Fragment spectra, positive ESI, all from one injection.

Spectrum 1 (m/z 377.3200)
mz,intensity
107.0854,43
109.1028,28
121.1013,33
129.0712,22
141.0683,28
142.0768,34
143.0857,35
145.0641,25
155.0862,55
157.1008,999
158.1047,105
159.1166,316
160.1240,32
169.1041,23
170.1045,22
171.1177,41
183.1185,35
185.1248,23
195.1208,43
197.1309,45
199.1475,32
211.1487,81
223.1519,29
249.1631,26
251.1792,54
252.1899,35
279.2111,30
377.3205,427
Assigned ions: 251.1792 C19H23+, 211.1487 C16H19+, 159.1166 C12H15+, 157.1008 C12H13+, 155.0862 C12H11+, 107.0854 C8H11+. Ion formula probably C28H41+. Observed at 6.9 min.

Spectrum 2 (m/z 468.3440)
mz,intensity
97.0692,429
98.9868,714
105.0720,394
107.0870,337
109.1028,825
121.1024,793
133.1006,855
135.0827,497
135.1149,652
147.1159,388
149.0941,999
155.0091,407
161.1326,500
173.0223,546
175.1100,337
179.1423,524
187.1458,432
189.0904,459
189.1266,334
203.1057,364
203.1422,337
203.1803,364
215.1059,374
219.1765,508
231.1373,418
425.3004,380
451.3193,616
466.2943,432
Ion formula probably C23H51NO6P+. A better scan would help confirm this. Observed at 6.7 min.

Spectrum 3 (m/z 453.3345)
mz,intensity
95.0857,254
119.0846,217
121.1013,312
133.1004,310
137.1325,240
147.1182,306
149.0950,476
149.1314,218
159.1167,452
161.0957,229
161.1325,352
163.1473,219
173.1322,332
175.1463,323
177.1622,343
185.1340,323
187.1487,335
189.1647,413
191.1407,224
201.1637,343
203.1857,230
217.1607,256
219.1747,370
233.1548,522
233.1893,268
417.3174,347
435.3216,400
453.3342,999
Ion formula C30H45O3+; adduct and structure open. Likely class: Prenol lipids. Observed at 6.6 min.

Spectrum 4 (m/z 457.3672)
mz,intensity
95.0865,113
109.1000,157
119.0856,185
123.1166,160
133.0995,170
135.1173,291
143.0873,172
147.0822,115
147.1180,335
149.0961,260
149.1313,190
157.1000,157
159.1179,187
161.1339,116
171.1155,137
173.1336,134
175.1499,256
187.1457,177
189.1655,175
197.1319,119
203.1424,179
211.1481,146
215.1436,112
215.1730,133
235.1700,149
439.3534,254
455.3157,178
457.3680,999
Assigned ions: 203.1424 C14H19O+, 149.0961 C10H13O+, 135.1173 C10H15+, 119.0856 C9H11+. Ion formula C30H49O3+; adduct and structure open. Observed at 6.3 min.

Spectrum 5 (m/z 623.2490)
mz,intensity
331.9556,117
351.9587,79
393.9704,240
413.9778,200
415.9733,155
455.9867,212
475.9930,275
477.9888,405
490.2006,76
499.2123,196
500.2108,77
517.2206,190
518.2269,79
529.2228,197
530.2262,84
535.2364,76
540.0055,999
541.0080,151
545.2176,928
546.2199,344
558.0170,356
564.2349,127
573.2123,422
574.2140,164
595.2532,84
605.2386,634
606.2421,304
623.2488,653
Fragment formulas: 605.2386 C35H33N4O6+, 595.2532 C34H35N4O6+, 573.2123 C34H29N4O5+, 545.2176 C33H29N4O4+. C35H35N4O7+; most likely C35H34N4O7 as [M+H]+. No structure assigned. Observed at 6.8 min.

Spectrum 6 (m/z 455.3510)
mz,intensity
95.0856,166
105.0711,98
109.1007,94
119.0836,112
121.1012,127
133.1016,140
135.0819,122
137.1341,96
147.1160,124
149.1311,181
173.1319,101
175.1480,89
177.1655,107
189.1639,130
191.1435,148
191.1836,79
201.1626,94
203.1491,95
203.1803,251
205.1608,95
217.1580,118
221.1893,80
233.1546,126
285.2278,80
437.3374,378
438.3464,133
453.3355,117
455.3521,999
Ion formula C30H47O3+; adduct and structure open. Observed at 6.7 min.

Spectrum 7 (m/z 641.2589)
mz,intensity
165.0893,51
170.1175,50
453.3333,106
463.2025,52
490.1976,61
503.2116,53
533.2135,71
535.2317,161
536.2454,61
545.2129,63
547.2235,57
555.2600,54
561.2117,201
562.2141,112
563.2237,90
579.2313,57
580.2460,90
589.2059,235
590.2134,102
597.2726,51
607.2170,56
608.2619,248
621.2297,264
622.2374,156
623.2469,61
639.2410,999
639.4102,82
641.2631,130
Ion formula C35H37N4O8+; adduct and structure open. A better scan would help confirm this. Observed at 6.7 min.

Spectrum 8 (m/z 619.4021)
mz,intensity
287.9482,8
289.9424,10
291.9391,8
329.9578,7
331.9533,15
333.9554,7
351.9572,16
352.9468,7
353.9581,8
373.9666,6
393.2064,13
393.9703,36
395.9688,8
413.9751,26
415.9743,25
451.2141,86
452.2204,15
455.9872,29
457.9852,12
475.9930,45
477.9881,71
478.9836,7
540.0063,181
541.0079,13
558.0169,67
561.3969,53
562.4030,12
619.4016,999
Ion formula probably C30H60NaO11+. Observed at 6.4 min.

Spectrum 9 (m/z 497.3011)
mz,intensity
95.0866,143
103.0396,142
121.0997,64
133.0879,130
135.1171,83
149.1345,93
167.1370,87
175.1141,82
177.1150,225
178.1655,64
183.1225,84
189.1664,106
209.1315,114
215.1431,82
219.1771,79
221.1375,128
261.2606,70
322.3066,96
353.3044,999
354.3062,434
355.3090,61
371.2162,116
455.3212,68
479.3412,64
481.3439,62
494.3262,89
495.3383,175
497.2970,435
By mass alone: 135.1171 C10H15+, 103.0396 C4H7O3+. Observed at 6.4 min.

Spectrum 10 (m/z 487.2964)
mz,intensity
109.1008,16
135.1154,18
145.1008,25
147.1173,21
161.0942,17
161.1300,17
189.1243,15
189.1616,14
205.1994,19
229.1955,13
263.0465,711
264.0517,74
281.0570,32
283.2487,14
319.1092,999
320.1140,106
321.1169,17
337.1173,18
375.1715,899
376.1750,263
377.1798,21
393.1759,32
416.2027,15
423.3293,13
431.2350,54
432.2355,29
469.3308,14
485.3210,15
[M+H]+ of C29H43O4P; best candidate, uncertain: CC(C)(C)c1cc2c(c(C(C)(C)C)c1)OP(=O)(O)Oc1c(cc(C(C)(C)C)cc1C(C)(C)C)C2. Likely class: Organic phosphoric acids and derivatives. Observed at 6.8 min.
Chance of each structure for C29H43O4P [M+H]+: CC(C)(C)c1cc2c(c(C(C)(C)C)c1)OP(=O)(O)Oc1c(cc(C(C)(C)C)cc1C(C)(C)C)C2, p=0.52; CC(C)(C)c1ccc2c(C(C)(C)C)c1Cc1c(C(C)(C)C)ccc(c1C(C)(C)C)OP(=O)(O)O2, p=0.04; COP1(=O)Oc2c(cc(C(C)(C)C)cc2C(C)(C)C)-c2cc(C(C)(C)C)cc(C(C)(C)C)c2O1, p=0.04; CC(C)(C)c1cc2c(c(C(C)(C)C)c1)Cc1c(cc(C(C)(C)C)cc1C(C)(C)C)OP(=O)(O)O2, p=0.04; something else, p=0.36

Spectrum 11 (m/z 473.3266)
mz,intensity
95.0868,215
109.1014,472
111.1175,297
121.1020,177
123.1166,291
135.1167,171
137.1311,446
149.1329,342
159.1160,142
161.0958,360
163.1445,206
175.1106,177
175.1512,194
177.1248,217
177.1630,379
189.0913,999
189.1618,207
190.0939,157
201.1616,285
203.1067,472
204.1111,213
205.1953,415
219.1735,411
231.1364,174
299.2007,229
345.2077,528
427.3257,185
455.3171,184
Ion formula probably C29H45O5+. A better scan would help confirm this. Observed at 6.7 min.

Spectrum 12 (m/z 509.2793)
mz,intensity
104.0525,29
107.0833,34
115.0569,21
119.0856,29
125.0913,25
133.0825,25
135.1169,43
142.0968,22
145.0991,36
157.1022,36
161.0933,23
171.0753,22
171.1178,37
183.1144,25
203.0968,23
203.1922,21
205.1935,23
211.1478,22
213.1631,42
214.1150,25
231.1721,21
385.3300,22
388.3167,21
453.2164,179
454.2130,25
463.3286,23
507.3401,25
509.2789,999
Ion formula probably C29H43NaO4P+. This ion alone may not settle the call. Observed at 6.8 min.

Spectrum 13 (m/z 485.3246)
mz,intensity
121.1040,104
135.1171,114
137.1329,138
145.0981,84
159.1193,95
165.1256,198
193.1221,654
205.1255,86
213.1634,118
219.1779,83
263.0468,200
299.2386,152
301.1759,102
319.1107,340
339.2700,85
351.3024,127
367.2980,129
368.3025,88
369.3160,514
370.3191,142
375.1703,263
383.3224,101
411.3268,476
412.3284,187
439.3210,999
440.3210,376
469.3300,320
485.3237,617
Fragment formulas: 439.3210 C29H43O3+, 411.3268 C28H43O2+, 369.3160 C26H41O+, 193.1221 C12H17O2+. C30H45O5+; most likely C30H44O5 as [M+H]+. No structure assigned. Observed at 6.9 min.
Chance of each structure for C30H44O5 [M+H]+: CC1(C(=O)O)CCC2(C)CCC3(C)C(=CC(=O)C4C5(C)CCCC(C)(C(=O)O)C5CCC43C)C2C1, p=0.10; C=C(C)C1CCC2(C(=O)O)CCC3(C)C(CCC4C5(C)CC(=O)OC(=O)C(C)(C)C5CCC43C)C12, p=0.06; something else, p=0.84

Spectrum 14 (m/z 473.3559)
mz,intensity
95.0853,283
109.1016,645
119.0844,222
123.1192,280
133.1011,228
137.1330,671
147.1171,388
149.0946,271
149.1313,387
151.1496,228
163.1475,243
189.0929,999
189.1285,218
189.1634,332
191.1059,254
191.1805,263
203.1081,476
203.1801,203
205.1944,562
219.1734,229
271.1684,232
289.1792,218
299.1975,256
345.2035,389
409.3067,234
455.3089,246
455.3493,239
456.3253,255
By mass alone: 163.1475 C12H19+, 147.1171 C11H15+, 137.1330 C10H17+, 133.1011 C10H13+, 109.1016 C8H13+, 95.0853 C7H11+. Observed at 6.7 min.

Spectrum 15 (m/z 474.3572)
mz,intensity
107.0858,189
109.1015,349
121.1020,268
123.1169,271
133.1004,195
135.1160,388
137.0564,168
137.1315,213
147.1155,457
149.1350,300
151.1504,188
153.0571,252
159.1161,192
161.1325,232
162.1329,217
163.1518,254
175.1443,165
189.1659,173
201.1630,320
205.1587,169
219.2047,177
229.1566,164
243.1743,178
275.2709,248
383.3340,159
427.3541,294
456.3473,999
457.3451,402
Main product ions: 456.3473 C29H46NO3+, 135.1160 C10H15+. Ion formula C29H48NO4+; adduct and structure open. Observed at 6.6 min.

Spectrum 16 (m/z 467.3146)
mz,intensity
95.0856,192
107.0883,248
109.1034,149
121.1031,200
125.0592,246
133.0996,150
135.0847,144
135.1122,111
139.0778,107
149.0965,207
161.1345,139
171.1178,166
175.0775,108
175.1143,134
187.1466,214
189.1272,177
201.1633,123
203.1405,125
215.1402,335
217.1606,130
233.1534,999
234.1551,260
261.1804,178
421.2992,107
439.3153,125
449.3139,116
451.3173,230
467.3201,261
Ion formula probably C30H43O4+. Observed at 6.2 min.

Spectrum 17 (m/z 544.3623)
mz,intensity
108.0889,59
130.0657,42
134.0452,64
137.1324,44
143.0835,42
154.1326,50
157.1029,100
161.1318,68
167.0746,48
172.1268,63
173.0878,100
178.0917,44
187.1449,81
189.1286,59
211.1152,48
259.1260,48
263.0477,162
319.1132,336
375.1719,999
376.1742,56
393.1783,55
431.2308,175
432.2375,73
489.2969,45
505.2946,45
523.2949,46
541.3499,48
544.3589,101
Ion formula probably C32H50NO6+. A better scan would help confirm this. Some main peaks are unassigned, so the spectrum may be mixed. Observed at 6.8 min.

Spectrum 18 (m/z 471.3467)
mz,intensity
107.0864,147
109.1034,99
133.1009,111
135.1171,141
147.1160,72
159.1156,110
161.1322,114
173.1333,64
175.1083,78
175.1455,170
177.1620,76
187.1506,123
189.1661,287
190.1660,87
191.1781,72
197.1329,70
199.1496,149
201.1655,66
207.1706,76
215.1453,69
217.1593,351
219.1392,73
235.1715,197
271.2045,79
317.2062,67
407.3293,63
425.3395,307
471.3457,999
Ion formula C30H47O4+; adduct and structure open. A better scan would help confirm this. Observed at 6.2 min.

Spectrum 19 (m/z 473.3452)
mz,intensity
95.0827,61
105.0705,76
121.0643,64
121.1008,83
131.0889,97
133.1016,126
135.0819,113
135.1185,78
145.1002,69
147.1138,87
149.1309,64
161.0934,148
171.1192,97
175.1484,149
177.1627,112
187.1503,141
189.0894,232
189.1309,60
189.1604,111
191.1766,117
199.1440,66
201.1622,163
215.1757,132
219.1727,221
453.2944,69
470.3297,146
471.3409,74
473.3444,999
By mass alone: 145.1002 C11H13+, 133.1016 C10H13+, 121.1008 C9H13+, 105.0705 C8H9+. Observed at 6.5 min.

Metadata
Sample origin: Atta texana
Mass spectrometer: maXis
Study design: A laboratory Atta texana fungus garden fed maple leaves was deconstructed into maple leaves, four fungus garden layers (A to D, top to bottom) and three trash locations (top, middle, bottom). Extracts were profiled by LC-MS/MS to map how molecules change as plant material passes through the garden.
Run details: method: C18 reversed phase LC, maXis Q-TOF, ESI positive; extract: dichloromethane-methanol (2:1); setting: trash location TB; material: ant trash material
Data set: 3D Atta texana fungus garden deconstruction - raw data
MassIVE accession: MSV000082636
